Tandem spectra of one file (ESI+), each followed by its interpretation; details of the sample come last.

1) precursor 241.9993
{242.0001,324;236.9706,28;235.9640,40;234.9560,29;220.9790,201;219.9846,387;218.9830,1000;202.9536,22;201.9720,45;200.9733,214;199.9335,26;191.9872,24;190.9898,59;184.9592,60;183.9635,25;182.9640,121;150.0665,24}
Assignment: Likely inorganic or metal-containing ion. Estimated probability 0.80. RT = 12 s

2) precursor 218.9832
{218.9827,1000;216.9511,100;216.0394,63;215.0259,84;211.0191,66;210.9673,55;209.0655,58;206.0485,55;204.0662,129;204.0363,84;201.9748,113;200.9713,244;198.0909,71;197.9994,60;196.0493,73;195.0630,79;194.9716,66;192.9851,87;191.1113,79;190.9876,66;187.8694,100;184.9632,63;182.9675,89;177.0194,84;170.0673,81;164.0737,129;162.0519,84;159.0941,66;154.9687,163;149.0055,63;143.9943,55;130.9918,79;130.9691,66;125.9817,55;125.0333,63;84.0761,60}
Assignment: Ion formula probably C7H4N2NaO3S+. The call may need more than this one scan. RT = 13 s

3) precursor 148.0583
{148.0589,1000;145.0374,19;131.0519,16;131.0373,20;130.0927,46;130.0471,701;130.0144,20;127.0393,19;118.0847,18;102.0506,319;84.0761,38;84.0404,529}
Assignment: Ion formula probably C3H11NNaO4+. This ion alone may not settle the call. Estimated probability 0.89. RT = 14 s.
Annotated peaks: 84.0404: C2H7NNaO+; 130.0471: C3H9NNaO3+; 148.0589: C3H11NNaO4+ (precursor)

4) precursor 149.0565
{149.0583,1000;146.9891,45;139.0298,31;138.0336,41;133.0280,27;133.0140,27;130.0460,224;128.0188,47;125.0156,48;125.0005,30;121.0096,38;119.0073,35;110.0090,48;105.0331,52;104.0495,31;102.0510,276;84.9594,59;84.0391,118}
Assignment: Ion formula probably C7H10NaO2+. This scan alone may not settle the call. RT = 17 s

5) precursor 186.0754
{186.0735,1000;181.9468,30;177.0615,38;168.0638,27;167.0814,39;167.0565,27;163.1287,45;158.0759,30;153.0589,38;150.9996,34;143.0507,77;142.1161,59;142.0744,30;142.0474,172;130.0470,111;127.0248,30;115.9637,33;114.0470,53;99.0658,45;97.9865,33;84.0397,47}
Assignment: Ion formula probably C8H12NO4+. This ion alone may not settle the call. RT = 20 s

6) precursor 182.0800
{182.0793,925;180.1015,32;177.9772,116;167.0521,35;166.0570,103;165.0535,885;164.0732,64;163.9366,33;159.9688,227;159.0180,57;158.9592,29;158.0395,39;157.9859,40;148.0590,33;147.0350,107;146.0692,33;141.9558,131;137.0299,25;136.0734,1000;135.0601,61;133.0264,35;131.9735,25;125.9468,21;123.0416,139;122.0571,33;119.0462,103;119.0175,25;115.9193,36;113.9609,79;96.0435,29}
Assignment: Tyrosine, NC(Cc1ccc(O)cc1)C(=O)O; C9H11NO3, [M+H]+. No standard was run. Class: Carboxylic acids and derivatives. This scan alone may not settle the call. Estimated probability 0.91. RT = 22 s.
Annotated peaks: 136.0734: C8H10NO+ tyrosine immonium; 165.0535: C9H9O3+; 182.0793: C9H12NO3+ (precursor)
Ranked candidates for C9H11NO3 [M+H]+: Tyrosine, NC(Cc1ccc(O)cc1)C(=O)O, p=91%; something else, p=9%

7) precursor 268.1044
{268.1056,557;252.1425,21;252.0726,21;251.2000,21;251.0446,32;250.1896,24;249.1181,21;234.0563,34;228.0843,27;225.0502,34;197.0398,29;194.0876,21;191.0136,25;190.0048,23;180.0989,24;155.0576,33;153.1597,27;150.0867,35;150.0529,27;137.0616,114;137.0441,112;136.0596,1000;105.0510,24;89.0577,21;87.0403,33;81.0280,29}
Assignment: Likely Adenosine, Nc1ncnc2c1ncn2C1OC(CO)C(O)C1O (C10H13N5O4, [M+H]+). Estimated probability 0.79. RT = 24 s.
Annotated peaks: 137.0441: C5H5N4O+; 268.1056: C10H14N5O4+ (precursor)
Ranked candidates for C10H13N5O4 [M+H]+: Adenosine, Nc1ncnc2c1ncn2C1OC(CO)C(O)C1O, p=79%; something else, p=21%

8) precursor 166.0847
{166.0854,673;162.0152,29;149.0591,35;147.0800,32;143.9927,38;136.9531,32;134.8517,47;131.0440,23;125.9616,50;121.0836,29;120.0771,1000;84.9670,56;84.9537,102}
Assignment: Ion formula probably C9H12NO2+. This scan alone may not settle the call. RT = 39 s

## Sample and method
Species: Homo sapiens
Mass spectrometer: maXis
Material: feces
Clinical group: healthy
Title: DrugMetabolism
Keywords: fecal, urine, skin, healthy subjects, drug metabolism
